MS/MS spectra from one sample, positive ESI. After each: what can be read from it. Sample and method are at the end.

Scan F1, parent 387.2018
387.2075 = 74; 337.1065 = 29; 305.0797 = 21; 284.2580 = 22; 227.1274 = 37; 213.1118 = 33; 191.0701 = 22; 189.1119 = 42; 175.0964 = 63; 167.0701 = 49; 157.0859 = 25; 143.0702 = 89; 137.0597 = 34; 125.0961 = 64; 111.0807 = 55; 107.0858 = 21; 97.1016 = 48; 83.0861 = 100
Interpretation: Candidate ion formulas, none certain: C19H31O8+ (score 0.73, explains 81%). Under C19H31O8+: fragments: 227.1274 C12H19O4+, 213.1118 C11H17O4+, 191.0701 C11H11O3+, 189.1119 C9H17O4+, 175.0964 C8H15O4+, 167.0701 C9H11O3+, 157.0859 C8H13O3+, 143.0702 C7H11O3+, 137.0597 C8H9O2+, 111.0807 C7H11O+, 107.0858 C8H11+, 97.1016 C7H13+, 83.0861 C6H11+. RT = 3.6 min

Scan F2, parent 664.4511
447.3558 = 5; 177.1122 = 13 = C8H17O4+; 145.1224 = 10 = C8H17O2+; 137.0613 = 5; 134.0910 = 5; 133.0860 = 53; 117.0927 = 7; 103.0769 = 12; 101.0965 = 9 = C6H13O+; 95.0870 = 5; 95.0500 = 7 = C6H7O+; 90.0636 = 7; 89.0602 = 100 = C4H9O2+; 87.0446 = 21 = C4H7O2+; 83.0505 = 6; 81.0712 = 5; 81.0349 = 7; 79.0556 = 6
Interpretation: Likely formula C30H62O14 ([M+NH4]+, ion C30H66NO14+). A better scan would help confirm this. (p = 0.87). RT = 3.6 min.
Chance of each structure for C30H62O14 [M+NH4]+: CCCCOCCOCCOCCOCCOCCOCCOCCOCCOCCOCCOCCOCCOCCO (in silico) (15%); CC(C)COCCOCCOCCOCCOCCOCCOCCOCCOCCOCCOCCOCCOCCO (4%); something else (81%)

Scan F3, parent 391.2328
373.2226 = 27 = C19H33O7+ (loss of H2O); 355.2111 = 10 = C19H31O6+ (loss of 2 H2O); 245.1379 = 22 = C12H21O5+; 231.1222 = 20 = C11H19O5+; 227.1271 = 11 = C12H19O4+; 217.1432 = 22 = C11H21O4+; 213.1116 = 13 = C11H17O4+; 203.1274 = 12 = C10H19O4+; 189.1121 = 18 = C9H17O4+; 175.0965 = 30 = C8H15O4+; 167.0338 = 11 = C8H7O4+; 157.0860 = 11 = C8H13O3+; 149.0233 = 100 = C8H5O3+; 125.0962 = 29; 111.0807 = 19 = C7H11O+; 107.0858 = 11 = C8H11+; 97.1016 = 20 = C7H13+; 83.0861 = 34 = C6H11+
Interpretation: Ion formula probably C19H35O8+. RT = 3.6 min

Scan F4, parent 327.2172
291.2004 = 49; 249.1847 = 81 = C16H25O2+ (loss of C2H6O3); 223.1365 = 50; 205.1221 = 48; 163.1116 = 100 = C11H15O+; 155.1088 = 50; 137.0597 = 63 = C8H9O2+; 127.1119 = 51 = C8H15O+; 125.0978 = 45; 123.0806 = 46; 114.0916 = 54; 107.0858 = 83 = C8H11+; 99.0456 = 52; 97.0653 = 41 = C6H9O+; 95.0860 = 60 = C7H11+; 95.0496 = 42 = C6H7O+; 93.0703 = 48 = C7H9+; 81.0705 = 55 = C6H9+
Interpretation: Likely formula C18H30O5 ([M+H]+, ion C18H31O5+). (p = 0.82). RT = 3.6 min

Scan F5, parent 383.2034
383.2039 = 29 = C18H32NaO7+ precursor; 323.0911 = 25; 282.2423 = 26; 209.1204 = 16; 153.0546 = 18 = C8H9O3+; 125.0978 = 19; 125.0598 = 16 = C7H9O2+; 123.0806 = 24; 109.0651 = 17 = C7H9O+; 107.0858 = 15 = C8H11+; 101.0602 = 15 = C5H9O2+; 99.0444 = 100 = C5H7O2+; 97.0663 = 18; 95.0870 = 23; 95.0496 = 15 = C6H7O+; 93.0714 = 16; 89.0602 = 31 = C4H9O2+; 81.0704 = 25 = C6H9+
Interpretation: Ion formula probably C18H32NaO7+. This ion alone may not settle the call. (p = 0.66). RT = 3.6 min

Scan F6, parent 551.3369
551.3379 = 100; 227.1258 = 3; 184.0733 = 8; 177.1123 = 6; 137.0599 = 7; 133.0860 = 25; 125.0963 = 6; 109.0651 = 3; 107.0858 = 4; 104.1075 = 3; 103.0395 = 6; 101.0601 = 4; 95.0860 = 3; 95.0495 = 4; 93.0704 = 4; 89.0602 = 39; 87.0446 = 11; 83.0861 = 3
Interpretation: By mass alone: 109.0651 C7H9O+, 107.0858 C8H11+, 104.1075 C5H14NO+, 103.0395 C4H7O3+, 101.0601 C5H9O2+, 95.0860 C7H11+, 95.0495 C6H7O+, 93.0704 C7H9+, 89.0602 C4H9O2+, 87.0446 C4H7O2+, 83.0861 C6H11+. Commonly read as 89.0602 (polyethylene glycol unit), though other structures fit. RT = 3.6 min

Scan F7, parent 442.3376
426.3139 = 4; 425.3104 = 11 = C21H45O8+ (loss of NH3); 251.1849 = 4 = C12H27O5+; 233.1745 = 13 = C12H25O4+; 176.1362 = 5; 175.1328 = 40 = C9H19O3+; 118.0945 = 8; 117.0912 = 100 = C6H13O2+; 115.0755 = 9 = C6H11O2+; 99.0808 = 4 = C6H11O+
Interpretation: [M+NH4]+ of C21H44O8, probably PPG (7), CC(O)COC(C)COC(C)COC(C)COC(C)COC(C)COC(C)CO. (p = 0.76). RT = 3.6 min.
Chance of each structure for C21H44O8 [M+NH4]+: PPG (7), CC(O)COC(C)COC(C)COC(C)COC(C)COC(C)COC(C)CO (76%); CC(O)COCC(C)OCC(C)OCC(C)OCC(C)OCC(C)OCC(C)O (4%); something else (20%)

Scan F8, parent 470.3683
425.3103 = 13 = C21H45O8+ (loss of C2H7N); 310.1514 = 19; 309.1480 = 100; 277.1220 = 9; 235.0751 = 13; 233.1745 = 12 = C12H25O4+; 185.0959 = 9 = C13H13O+; 175.1328 = 34 = C9H19O3+; 162.0675 = 15 = C10H10O2+•; 161.0595 = 12 = C10H9O2+; 137.0597 = 19 = C8H9O2+; 133.0860 = 12; 133.0648 = 15 = C9H9O+; 117.0912 = 72 = C6H13O2+; 115.0755 = 11 = C6H11O2+; 107.0495 = 10 = C7H7O+; 89.0602 = 28 = C4H9O2+; 87.0446 = 9 = C4H7O2+
Interpretation: Likely formula C23H48O8 ([M+NH4]+, ion C23H52NO8+). A better scan would help confirm this. (p = 0.73). RT = 3.6 min.
Chance of each structure for C23H48O8 [M+NH4]+: CCOCC(C)OCC(C)OCC(C)OCC(C)OCC(C)OCC(C)OCC(C)O (27%); CCOC(C)COC(C)COC(C)COC(C)COC(C)COC(C)COC(C)CO (7%); something else (66%)

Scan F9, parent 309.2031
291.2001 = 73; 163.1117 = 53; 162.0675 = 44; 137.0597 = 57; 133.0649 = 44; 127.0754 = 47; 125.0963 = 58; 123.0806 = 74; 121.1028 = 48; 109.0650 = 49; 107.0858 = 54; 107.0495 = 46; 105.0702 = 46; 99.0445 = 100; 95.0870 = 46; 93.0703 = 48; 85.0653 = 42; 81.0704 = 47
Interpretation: By mass alone: 109.0650 C7H9O+, 107.0858 C8H11+, 107.0495 C7H7O+, 105.0702 C8H9+, 99.0445 C5H7O2+, 93.0703 C7H9+, 85.0653 C5H9O+, 81.0704 C6H9+. RT = 3.6 min

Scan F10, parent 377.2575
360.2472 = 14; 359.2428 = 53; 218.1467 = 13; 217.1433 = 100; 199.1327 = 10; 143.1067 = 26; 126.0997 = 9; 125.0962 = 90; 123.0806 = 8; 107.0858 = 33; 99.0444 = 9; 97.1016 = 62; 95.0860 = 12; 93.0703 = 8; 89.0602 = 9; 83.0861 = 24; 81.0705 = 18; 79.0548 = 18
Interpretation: By mass alone: 107.0858 C8H11+, 99.0444 C5H7O2+, 97.1016 C7H13+, 95.0860 C7H11+, 93.0703 C7H9+, 89.0602 C4H9O2+, 83.0861 C6H11+, 81.0705 C6H9+, 79.0548 C6H7+. RT = 3.6 min

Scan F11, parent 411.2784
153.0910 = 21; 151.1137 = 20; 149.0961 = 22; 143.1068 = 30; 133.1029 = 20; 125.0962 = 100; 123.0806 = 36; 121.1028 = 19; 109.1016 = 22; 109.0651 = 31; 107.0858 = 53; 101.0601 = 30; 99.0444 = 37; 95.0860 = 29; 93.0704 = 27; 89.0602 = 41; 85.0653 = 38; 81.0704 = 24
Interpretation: By mass alone: 109.1016 C8H13+, 109.0651 C7H9O+, 107.0858 C8H11+, 101.0601 C5H9O2+, 99.0444 C5H7O2+, 95.0860 C7H11+, 93.0704 C7H9+, 89.0602 C4H9O2+, 85.0653 C5H9O+, 81.0704 C6H9+. Commonly read as 89.0602 (polyethylene glycol unit), though other structures fit. RT = 3.7 min

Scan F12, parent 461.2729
461.2718 = 100 = C21H42NaO9+ precursor; 390.2539 = 19; 389.2506 = 74 = C18H38NaO7+ (loss of C3H4O2); 371.2404 = 5 = C18H36NaO6+ (loss of C3H6O3)
Interpretation: Ion formula probably C21H42NaO9+. A better scan would help confirm this. (p = 0.80). RT = 3.7 min.
Chance of each structure for C21H42O9 [M+Na]+: CC(O)COC(C)COC(C)COC(C)COC(C)COC(C)COCCC(=O)O (17%); CC(O)COC(C)COC(C)COC(C)COC(C)COC(C)COC(C)C(=O)O (in silico) (8%); something else (75%)

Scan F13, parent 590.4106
189.1513 = 15 = C13H19N+•; 177.1120 = 12 = C8H17O4+; 145.1223 = 30 = C8H17O2+; 133.0860 = 35; 131.0703 = 4 = C6H11O3+; 117.0913 = 9 = C6H13O2+; 101.0965 = 21 = C6H13O+; 101.0602 = 4 = C5H9O2+; 90.0645 = 6; 89.0602 = 100 = C4H9O2+; 87.0446 = 15 = C4H7O2+; 83.0861 = 6 = C6H11+
Interpretation: Ion formula probably C27H60NO12+. (p = 0.80). RT = 3.7 min

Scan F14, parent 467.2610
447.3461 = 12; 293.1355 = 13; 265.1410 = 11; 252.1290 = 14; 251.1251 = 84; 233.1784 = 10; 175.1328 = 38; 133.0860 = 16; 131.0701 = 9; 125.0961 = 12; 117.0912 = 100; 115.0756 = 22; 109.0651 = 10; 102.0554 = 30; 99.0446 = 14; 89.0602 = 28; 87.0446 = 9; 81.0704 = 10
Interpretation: By mass alone: 117.0912 C6H13O2+, 115.0756 C6H11O2+, 109.0651 C7H9O+, 102.0554 C4H8NO2+, 99.0446 C5H7O2+, 89.0602 C4H9O2+, 87.0446 C4H7O2+, 81.0704 C6H9+. Commonly read as 89.0602 (polyethylene glycol unit), though other structures fit. RT = 3.7 min

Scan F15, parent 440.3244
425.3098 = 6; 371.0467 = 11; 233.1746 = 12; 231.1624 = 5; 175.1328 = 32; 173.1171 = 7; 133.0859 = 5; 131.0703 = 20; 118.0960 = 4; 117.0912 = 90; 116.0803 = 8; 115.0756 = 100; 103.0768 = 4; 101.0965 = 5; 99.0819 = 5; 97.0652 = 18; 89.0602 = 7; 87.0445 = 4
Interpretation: By mass alone: 117.0912 C6H13O2+, 115.0756 C6H11O2+, 97.0652 C6H9O+, 89.0602 C4H9O2+. RT = 3.7 min

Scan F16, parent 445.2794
445.2769 = 100 = C21H42NaO8+ precursor; 393.2647 = 1; 143.1083 = 1; 133.0860 = 1; 125.0962 = 3; 123.0820 = 1; 123.0442 = 1 = C7H7O2+; 119.0859 = 1 = C9H11+; 109.1027 = 1; 109.0652 = 1 = C7H9O+; 107.0870 = 2; 99.0444 = 2 = C5H7O2+; 97.1016 = 1 = C7H13+; 95.0860 = 1 = C7H11+; 93.0703 = 1 = C7H9+; 89.0601 = 2 = C4H9O2+; 85.0662 = 1; 81.0704 = 1 = C6H9+
Interpretation: Ion formula probably C21H42NaO8+. This ion alone may not settle the call. (p = 0.57). RT = 3.7 min

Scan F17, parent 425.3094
127.0754 = 29 = C7H11O2+; 125.0962 = 42; 123.0806 = 31; 123.0441 = 30 = C7H7O2+; 117.0912 = 100 = C6H13O2+; 115.0757 = 32 = C6H11O2+; 111.0820 = 34; 109.0664 = 72; 107.0859 = 53 = C8H11+; 101.0601 = 35 = C5H9O2+; 99.0808 = 44 = C6H11O+; 99.0456 = 55; 97.0652 = 30 = C6H9O+; 95.0497 = 37 = C6H7O+; 93.0704 = 49 = C7H9+; 89.0611 = 41; 83.0497 = 44 = C5H7O+; 81.0704 = 41 = C6H9+
Interpretation: Likely formula C21H44O8 ([M+H]+, ion C21H45O8+). A better scan would help confirm this. (p = 0.82). RT = 3.7 min

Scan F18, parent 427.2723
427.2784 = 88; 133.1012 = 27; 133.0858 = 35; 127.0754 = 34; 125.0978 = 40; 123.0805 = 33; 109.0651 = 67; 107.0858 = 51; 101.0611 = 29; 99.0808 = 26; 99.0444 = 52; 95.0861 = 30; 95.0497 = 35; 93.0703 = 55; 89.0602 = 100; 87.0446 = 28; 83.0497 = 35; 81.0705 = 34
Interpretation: By mass alone: 109.0651 C7H9O+, 107.0858 C8H11+, 99.0808 C6H11O+, 99.0444 C5H7O2+, 95.0861 C7H11+, 95.0497 C6H7O+, 93.0703 C7H9+, 89.0602 C4H9O2+, 87.0446 C4H7O2+, 83.0497 C5H7O+, 81.0705 C6H9+. Commonly read as 89.0602 (polyethylene glycol unit), though other structures fit. RT = 3.7 min

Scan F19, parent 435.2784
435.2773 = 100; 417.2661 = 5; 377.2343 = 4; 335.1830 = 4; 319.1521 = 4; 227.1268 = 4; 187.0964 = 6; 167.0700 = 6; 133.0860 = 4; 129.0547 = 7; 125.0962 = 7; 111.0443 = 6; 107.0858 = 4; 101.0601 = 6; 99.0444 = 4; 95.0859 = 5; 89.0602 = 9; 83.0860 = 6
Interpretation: Candidate ion formulas, none certain: C22H43O6S+ (score 0.48, explains 82%). By mass alone: 111.0443 C6H7O2+, 107.0858 C8H11+, 101.0601 C5H9O2+, 99.0444 C5H7O2+, 95.0859 C7H11+, 89.0602 C4H9O2+, 83.0860 C6H11+. Commonly read as 89.0602 (polyethylene glycol unit), though other structures fit. RT = 3.7 min

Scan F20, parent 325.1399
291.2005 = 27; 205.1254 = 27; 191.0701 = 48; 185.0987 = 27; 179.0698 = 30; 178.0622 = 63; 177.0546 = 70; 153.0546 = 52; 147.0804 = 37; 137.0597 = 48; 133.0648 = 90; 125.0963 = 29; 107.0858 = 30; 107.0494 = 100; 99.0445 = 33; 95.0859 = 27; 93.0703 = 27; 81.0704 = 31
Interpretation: Candidate ion formulas, none certain: C15H21N2O6+ (score 0.20, explains 84%); C13H26O7P+ (score 0.13, explains 84%). By mass alone: 107.0858 C8H11+, 107.0494 C7H7O+, 99.0445 C5H7O2+, 95.0859 C7H11+, 93.0703 C7H9+, 81.0704 C6H9+. RT = 3.7 min

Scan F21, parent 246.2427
246.2425 = 100 = C14H32NO2+ precursor; 228.2320 = 5 = C14H30NO+ (loss of H2O); 159.1189 = 1; 159.0824 = 1; 145.1031 = 1; 133.1028 = 1; 124.0871 = 10; 109.1027 = 1; 106.0866 = 5; 106.0502 = 2; 105.0712 = 1; 102.0917 = 2; 95.0870 = 1; 95.0507 = 1; 88.0762 = 6; 83.0867 = 1; 81.0712 = 1; 79.0555 = 1
Interpretation: Ion formula C14H32NO2+; adduct and structure open. (p = 0.97). RT = 3.7 min

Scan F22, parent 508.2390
346.1574 = 6; 345.1541 = 28 = C16H25O8+; 217.1069 = 8 = C10H17O5+; 174.0841 = 10; 173.0808 = 100 = C8H13O4+; 155.0702 = 21 = C8H11O3+; 111.0443 = 6 = C6H7O2+
Interpretation: Likely formula C22H34O12 ([M+NH4]+, ion C22H38NO12+). (p = 0.89). RT = 3.7 min.
Chance of each structure for C22H34O12 [M+NH4]+: O=C(O)CCCCC(=O)OCCOC(=O)CCCCC(=O)OCCOC(=O)CCCCC(=O)O (in silico) (19%); bis[2-[2-(4-oxobutanoyloxy)ethoxy]ethyl] hexanedioate, O=CCCC(=O)OCCOCCOC(=O)CCCCC(=O)OCCOCCOC(=O)CCC=O (3%); something else (78%)

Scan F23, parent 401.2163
401.2160 = 69 = C20H33O8+ precursor; 383.2054 = 9 = C20H31O7+ (loss of H2O); 227.1276 = 32 = C12H19O4+; 213.1120 = 30 = C11H17O4+; 189.1121 = 56 = C9H17O4+; 175.0965 = 62 = C8H15O4+; 171.1015 = 11 = C9H15O3+; 157.0859 = 24 = C8H13O3+; 139.0754 = 8 = C8H11O2+; 135.0805 = 9 = C9H11O+; 129.0910 = 10 = C7H13O2+; 125.0962 = 79; 111.0807 = 50 = C7H11O+; 107.0858 = 18 = C8H11+; 97.1016 = 66 = C7H13+; 84.0893 = 8; 83.0861 = 100 = C6H11+; 81.0704 = 9 = C6H9+
Interpretation: Ion formula probably C20H33O8+. (p = 0.70). RT = 3.8 min

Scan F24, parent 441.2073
441.2086 = 100 = C20H34NaO9+ precursor; 267.1200 = 8 = C12H20NaO5+; 253.1044 = 6 = C11H18NaO5+; 211.0939 = 9 = C9H16NaO4+; 197.0785 = 8 = C8H14NaO4+; 133.0859 = 3; 125.0962 = 5; 117.0912 = 6 = C6H13O2+; 115.0756 = 15 = C6H11O2+; 111.0808 = 3 = C7H11O+; 107.0858 = 3 = C8H11+; 99.0445 = 4 = C5H7O2+; 97.0662 = 4; 95.0860 = 3 = C7H11+; 93.0704 = 3 = C7H9+; 89.0603 = 7 = C4H9O2+; 83.0862 = 3 = C6H11+; 81.0705 = 3 = C6H9+
Interpretation: Ion formula probably C20H34NaO9+. (p = 0.59). RT = 3.8 min

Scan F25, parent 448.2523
414.2207 = 17; 413.2166 = 64 = C21H33O8+ (loss of H2O + NH3); 245.1380 = 40 = C12H21O5+; 243.1222 = 31 = C12H19O5+; 228.1309 = 17; 227.1276 = 100 = C12H19O4+; 189.1122 = 34 = C9H17O4+; 187.0965 = 19 = C9H15O4+; 151.0753 = 14 = C9H11O2+; 141.0909 = 16 = C8H13O2+; 125.0962 = 37; 123.0806 = 49; 107.0858 = 13 = C8H11+; 97.1016 = 18 = C7H13+; 95.0860 = 16 = C7H11+; 89.0602 = 26 = C4H9O2+; 83.0869 = 12; 81.0705 = 18 = C6H9+
Interpretation: Ion formula probably C21H38NO9+. RT = 3.8 min

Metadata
Listed for the study as a whole: Homo sapiens, environmental samples
Mass spectrometer: Orbitrap (Q-Exactive)
Study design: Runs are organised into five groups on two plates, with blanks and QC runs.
Preparation in this study: Swab samples analysed by untargeted LC-MS/MS on a Q-Exactive Orbitrap.
Run details: material: swab
